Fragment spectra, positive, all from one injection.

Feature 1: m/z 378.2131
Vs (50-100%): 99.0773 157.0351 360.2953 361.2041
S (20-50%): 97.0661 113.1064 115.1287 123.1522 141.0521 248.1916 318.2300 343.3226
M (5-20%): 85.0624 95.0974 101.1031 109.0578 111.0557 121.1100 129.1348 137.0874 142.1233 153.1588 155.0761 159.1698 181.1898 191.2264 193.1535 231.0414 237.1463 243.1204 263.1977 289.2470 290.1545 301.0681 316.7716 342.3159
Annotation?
Small ions: 142.1233 C8H16NO+, 111.0557 C5H7N2O+. Retention 9.4 min.

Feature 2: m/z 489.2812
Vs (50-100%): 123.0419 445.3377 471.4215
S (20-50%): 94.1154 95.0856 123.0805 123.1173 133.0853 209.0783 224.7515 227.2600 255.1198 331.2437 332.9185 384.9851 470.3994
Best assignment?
Small ions: 123.1173 C9H15+, 123.0805 C8H11O+, 95.0856 C7H11+. Retention 9.5 min.

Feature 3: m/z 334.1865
Vs (50-100%): 97.0648 [C6H9O+] 113.0596 [C6H9O2+] 115.0753 [C6H11O2+] 215.1287 [C11H19O4+]
S (20-50%): 99.0438 [C5H7O2+] 101.0598 [C5H9O2+] 109.0645 [C7H9O+] 111.0801 [C7H11O+] 119.0855 [C9H11+] 123.0802 [C8H11O+] 131.0706 [C6H11O3+] 169.0862 [C9H13O3+]
M (5-20%): 111.0442 [C6H7O2+] 127.0746 149.0970 [C10H13O+] 157.0847 224.7434 231.1022 [C14H15O3+] 234.1608 259.1729
Annotation?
Ion formula probably C15H28NO7+. The call may need more than this one scan. Retention 9.5 min.

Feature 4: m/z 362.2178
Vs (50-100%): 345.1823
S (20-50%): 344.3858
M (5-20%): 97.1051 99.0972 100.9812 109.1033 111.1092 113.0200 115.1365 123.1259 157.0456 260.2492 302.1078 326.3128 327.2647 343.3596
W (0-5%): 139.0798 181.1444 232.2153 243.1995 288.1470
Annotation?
The ion is C17H32NO7+. A better scan would help confirm this. Some main peaks are unassigned, so the spectrum may be mixed. Retention 9.5 min.

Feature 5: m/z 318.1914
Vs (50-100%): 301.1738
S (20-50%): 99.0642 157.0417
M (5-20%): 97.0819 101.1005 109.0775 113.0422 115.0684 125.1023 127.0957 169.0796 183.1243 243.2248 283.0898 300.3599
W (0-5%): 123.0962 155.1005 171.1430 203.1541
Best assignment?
The ion is C15H28NO6+. A better scan would help confirm this. Some main peaks are unassigned, so the spectrum may be mixed. Retention 9.5 min.

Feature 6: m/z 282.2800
Vs (50-100%): 282.2802 [precursor]
S (20-50%): 247.2431 [C18H31+] 265.2538 [C18H33O+]
M (5-20%): 97.1013 [C7H13+] 111.1171 [C8H15+] 114.0917 [C6H12NO+] 128.1075 [C7H14NO+] 135.1174 [C10H15+] 149.1332 [C11H17+]
W (0-5%): 95.0857 [C7H11+] 97.0649 [C6H9O+] 100.0759 [C5H10NO+] 107.0859 [C8H11+] 109.1015 [C8H13+] 111.0808 [C7H11O+] 121.1017 [C9H13+] 123.1173 [C9H15+] 125.0966 [C8H13O+] 125.1330 [C9H17+] 137.1331 [C10H17+] 139.1124 [C9H15O+] 142.1233 [C8H16NO+] 151.1488 [C11H19+] 153.1281 [C10H17O+] 156.1390 [C9H18NO+] 163.1490 165.1646 [C12H21+] 167.1438 [C11H19O+] 170.1548 [C10H20NO+] 177.1646 184.1703 [C11H22NO+] 191.1804 198.1862 [C12H24NO+] 212.2020 [C13H26NO+] 226.2177 [C14H28NO+] 266.2573
Identity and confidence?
Tentatively the lipid FA 18:1 amide (C18H35NO, [M+H]+). Retention 9.5 min.

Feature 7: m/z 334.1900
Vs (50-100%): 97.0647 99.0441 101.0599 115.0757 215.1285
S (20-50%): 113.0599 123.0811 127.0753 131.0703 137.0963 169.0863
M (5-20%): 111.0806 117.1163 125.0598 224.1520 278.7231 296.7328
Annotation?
Small ions: 137.0963 C9H13O+, 131.0703 C6H11O3+, 125.0598 C7H9O2+, 123.0811 C8H11O+, 115.0757 C6H11O2+, 113.0599 C6H9O2+, 111.0806 C7H11O+, 101.0599 C5H9O2+, 99.0441 C5H7O2+. Retention 9.7 min.

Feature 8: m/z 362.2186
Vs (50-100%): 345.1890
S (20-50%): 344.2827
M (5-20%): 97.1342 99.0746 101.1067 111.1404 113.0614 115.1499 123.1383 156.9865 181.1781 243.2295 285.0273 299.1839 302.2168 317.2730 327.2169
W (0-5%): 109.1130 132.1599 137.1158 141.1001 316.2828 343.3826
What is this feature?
Ion formula probably C17H32NO7+. A better scan would help confirm this. Retention 9.7 min.

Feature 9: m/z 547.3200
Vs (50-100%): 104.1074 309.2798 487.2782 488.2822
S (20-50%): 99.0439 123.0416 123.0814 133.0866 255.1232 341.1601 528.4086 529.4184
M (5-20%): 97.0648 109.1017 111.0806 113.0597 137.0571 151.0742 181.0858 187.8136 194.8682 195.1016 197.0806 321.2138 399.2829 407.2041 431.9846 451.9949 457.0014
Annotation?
Small ions: 133.0866 C6H13O3+, 123.0814 C8H11O+, 113.0597 C6H9O2+, 111.0806 C7H11O+, 109.1017 C8H13+, 104.1074 C5H14NO+, 97.0648 C6H9O+. Retention 9.7 min.

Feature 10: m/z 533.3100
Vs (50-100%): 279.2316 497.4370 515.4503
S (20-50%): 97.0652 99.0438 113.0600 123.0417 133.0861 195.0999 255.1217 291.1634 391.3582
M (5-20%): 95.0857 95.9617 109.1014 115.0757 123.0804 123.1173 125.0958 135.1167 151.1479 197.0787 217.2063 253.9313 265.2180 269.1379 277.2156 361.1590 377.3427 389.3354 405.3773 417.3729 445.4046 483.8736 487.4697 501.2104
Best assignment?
Ion formula probably C30H45O8+. A better scan would help confirm this. Retention 9.7 min.

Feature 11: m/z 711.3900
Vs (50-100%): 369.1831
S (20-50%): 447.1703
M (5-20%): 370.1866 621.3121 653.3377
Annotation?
Not annotated. Retention 9.7 min.

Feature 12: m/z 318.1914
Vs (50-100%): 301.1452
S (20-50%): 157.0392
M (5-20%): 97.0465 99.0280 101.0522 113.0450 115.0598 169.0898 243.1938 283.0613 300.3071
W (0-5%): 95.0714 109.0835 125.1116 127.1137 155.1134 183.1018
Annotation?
The ion is C15H28NO6+. A better scan would help confirm this. Some main peaks are unassigned, so the spectrum may be mixed. Retention 9.8 min.

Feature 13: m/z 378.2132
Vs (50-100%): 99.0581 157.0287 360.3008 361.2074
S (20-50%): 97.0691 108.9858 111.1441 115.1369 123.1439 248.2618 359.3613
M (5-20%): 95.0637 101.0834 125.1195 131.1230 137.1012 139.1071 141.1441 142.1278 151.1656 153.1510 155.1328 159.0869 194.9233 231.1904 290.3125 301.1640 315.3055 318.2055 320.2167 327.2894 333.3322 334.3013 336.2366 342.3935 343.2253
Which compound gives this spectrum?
Ion formula probably C17H32NO8+. A better scan would help confirm this. Some main peaks are unassigned, so the spectrum may be mixed. Retention 9.8 min.

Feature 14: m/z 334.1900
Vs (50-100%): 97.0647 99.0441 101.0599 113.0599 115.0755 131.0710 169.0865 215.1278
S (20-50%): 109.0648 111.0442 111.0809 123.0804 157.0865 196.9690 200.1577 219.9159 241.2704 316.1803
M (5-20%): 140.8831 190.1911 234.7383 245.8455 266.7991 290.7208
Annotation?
Neutral losses: H2O to 316.1803. Small ions: 157.0865 C8H13O3+, 131.0710 C6H11O3+, 115.0755 C6H11O2+, 113.0599 C6H9O2+, 111.0809 C7H11O+, 111.0442 C6H7O2+, 109.0648 C7H9O+, 101.0599 C5H9O2+, 99.0441 C5H7O2+. Retention 9.8 min.

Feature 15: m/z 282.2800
Vs (50-100%): 282.2798 [precursor]
S (20-50%): 247.2427 [C18H31+] 265.2532 [C18H33O+]
M (5-20%): 97.1011 [C7H13+] 114.0915 [C6H12NO+] 135.1172 [C10H15+]
W (0-5%): 95.0855 [C7H11+] 97.0648 [C6H9O+] 100.0757 [C5H10NO+] 107.0856 [C8H11+] 109.1013 [C8H13+] 111.0806 [C7H11O+] 111.1170 [C8H15+] 121.1014 [C9H13+] 123.1171 [C9H15+] 125.0964 [C8H13O+] 125.1327 [C9H17+] 128.1073 [C7H14NO+] 137.1329 [C10H17+] 139.1121 [C9H15O+] 142.1230 [C8H16NO+] 149.1329 [C11H17+] 151.1485 [C11H19+] 153.1277 [C10H17O+] 156.1387 [C9H18NO+] 163.1486 165.1643 [C12H21+] 167.1435 [C11H19O+] 170.1544 [C10H20NO+] 177.1643 184.1699 [C11H22NO+] 191.1803 195.1744 [C13H23O+] 198.1858 [C12H24NO+] 212.2014 [C13H26NO+] 226.2171 [C14H28NO+]
Identity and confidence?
Tentatively the lipid FA 18:1 amide (C18H35NO, [M+H]+). Retention 9.9 min.

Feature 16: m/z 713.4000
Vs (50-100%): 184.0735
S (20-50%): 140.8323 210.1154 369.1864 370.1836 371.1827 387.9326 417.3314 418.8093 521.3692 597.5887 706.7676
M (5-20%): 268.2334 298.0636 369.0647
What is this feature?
Candidate ion formulas, none certain: C37H58N2NaO10+ (64% of fragment height). Retention 9.9 min.

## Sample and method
Instrument: LTQ Velos ETD
Run type: pooled QC
Method: LC-MS/MS lipidomics, positive mode
Project: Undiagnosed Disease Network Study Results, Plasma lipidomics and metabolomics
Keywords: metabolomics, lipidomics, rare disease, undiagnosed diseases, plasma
